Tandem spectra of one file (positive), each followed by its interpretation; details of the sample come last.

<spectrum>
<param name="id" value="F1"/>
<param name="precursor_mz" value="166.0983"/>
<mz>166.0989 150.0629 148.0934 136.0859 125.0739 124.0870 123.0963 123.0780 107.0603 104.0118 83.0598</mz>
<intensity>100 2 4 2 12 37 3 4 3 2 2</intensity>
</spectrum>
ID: Neutral losses: C2H2O to 124.0870. Low-mass fragments fit 136.0859 C7H10N3+, 107.0603 C6H7N2+, 83.0598 C4H7N2+. Formula: undetermined. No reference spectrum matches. RT = 9.9 min

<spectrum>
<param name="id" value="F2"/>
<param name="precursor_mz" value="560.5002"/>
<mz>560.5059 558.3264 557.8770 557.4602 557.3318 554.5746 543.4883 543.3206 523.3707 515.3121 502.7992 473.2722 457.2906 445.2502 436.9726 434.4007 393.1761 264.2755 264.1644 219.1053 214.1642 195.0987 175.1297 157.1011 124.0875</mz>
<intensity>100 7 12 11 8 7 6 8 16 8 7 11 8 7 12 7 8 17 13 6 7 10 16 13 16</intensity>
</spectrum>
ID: Ion formula probably C36H66NO3+. A better scan would help confirm this. RT = 9.9 min

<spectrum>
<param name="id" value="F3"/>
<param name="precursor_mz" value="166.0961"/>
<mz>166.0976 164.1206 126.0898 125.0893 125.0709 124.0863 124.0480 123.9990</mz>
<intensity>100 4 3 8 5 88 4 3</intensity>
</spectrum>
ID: C8H12N3O+; most likely C8H11N3O as [M+H]+. No structure assigned. Estimated probability 0.87. RT = 10.0 min.
Assigned peaks: m/z 166.0976 precursor | m/z 125.0709 C6H9N2O+ | m/z 124.0863 C6H10N3+
Ranked candidates for C8H11N3O [M+H]+: CC(=O)Nc1ccc(C)c(N)n1 (in silico) 8% | CC(=O)Nc1cc(C)cc(N)n1 (in silico) 4% | CC(=O)Nc1nc(N)ccc1C (in silico) 3% | something else 85%

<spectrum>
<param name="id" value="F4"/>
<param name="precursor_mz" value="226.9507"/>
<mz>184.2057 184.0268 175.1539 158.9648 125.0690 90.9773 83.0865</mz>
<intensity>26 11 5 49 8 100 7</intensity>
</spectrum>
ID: Probably not a sample metabolite as such: salt cluster ion, C3H3O6Na4+. Estimated probability 0.97. RT = 10.1 min

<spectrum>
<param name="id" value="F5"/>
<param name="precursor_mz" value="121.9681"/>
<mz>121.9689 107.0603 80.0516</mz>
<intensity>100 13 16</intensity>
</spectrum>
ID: Reads as inorganic or metal-containing ion. A better scan would help confirm this. Estimated probability 0.68. RT = 10.1 min

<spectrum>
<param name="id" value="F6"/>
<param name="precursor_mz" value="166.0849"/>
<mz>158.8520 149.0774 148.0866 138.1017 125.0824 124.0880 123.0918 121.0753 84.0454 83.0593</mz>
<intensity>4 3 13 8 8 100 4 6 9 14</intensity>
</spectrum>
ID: Low-mass fragments fit 121.0753 C7H9N2+. Formula: undetermined. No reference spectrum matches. RT = 10.1 min

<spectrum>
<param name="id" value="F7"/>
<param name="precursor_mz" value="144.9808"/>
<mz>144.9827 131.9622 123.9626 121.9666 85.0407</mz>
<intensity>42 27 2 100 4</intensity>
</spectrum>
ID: Reads as inorganic or metal-containing ion. Estimated probability 0.80. RT = 10.1 min

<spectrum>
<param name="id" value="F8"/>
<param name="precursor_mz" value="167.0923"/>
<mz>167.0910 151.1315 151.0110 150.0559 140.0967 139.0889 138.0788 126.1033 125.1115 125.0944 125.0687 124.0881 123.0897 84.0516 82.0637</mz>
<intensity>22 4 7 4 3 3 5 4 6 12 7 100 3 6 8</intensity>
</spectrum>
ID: Ion formula probably C7H11N4O+. A better scan would help confirm this. RT = 10.2 min

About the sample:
Species: Homo sapiens
Mass spectrometer: maXis impact HD
Sample: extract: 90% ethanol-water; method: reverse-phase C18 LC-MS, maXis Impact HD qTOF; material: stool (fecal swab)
Data set: American Gut Phase 1 - Metabolomics
Tags: human, stool, fecal, metabolome
